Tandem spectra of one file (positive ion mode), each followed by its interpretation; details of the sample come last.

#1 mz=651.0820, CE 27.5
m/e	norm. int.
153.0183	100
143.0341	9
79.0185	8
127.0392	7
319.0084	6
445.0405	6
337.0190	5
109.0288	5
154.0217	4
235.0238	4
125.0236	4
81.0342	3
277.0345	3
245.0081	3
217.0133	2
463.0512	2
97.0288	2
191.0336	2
Tentative composition C27H23O19+. Class: Tannins.
Peak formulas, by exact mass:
- 79.0185 = C5H3O+
- 109.0288 = C6H5O2+
- 127.0392 = C6H7O3+
- 143.0341 = C6H7O4+
- 153.0183 = C7H5O4+
- 235.0238 = C11H7O6+
- 337.0190 = C14H9O10+
- 445.0405 = C20H13O12+

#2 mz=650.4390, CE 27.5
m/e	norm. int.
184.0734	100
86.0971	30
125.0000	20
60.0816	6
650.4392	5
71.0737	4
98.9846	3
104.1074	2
Probably PC 25:1;O, C33H65NO9P, as [M]+.
Peak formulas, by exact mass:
- 60.0816 = C3H10N+
- 86.0971 = C5H12N+
- 125.0000 = C2H6O4P+
- 184.0734 = C5H15NO4P+
- 650.4392 = precursor

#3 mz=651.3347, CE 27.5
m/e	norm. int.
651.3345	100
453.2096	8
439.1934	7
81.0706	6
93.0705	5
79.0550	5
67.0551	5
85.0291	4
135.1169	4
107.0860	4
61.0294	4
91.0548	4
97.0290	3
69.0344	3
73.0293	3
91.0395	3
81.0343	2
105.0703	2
C32H52NaO12+; most likely C32H52O12 as [M+Na]+. No structure assigned.
Peak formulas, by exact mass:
- 61.0294 = C2H5O2+
- 67.0551 = C5H7+
- 69.0344 = C4H5O+
- 73.0293 = C3H5O2+
- 79.0550 = C6H7+
- 81.0343 = C5H5O+
- 81.0706 = C6H9+
- 85.0291 = C4H5O2+
- 91.0395 = C3H7O3+
- 91.0548 = C7H7+
- 93.0705 = C7H9+
- 97.0290 = C5H5O2+
- 105.0703 = C8H9+
- 107.0860 = C8H11+
- 135.1169 = C10H15+
- 439.1934 = C20H32NaO9+
- 453.2096 = C21H34NaO9+
- 651.3345 = precursor

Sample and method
Organism listed for the study: Persicaria chinensis
Instrument: Q Exactive
Dataset: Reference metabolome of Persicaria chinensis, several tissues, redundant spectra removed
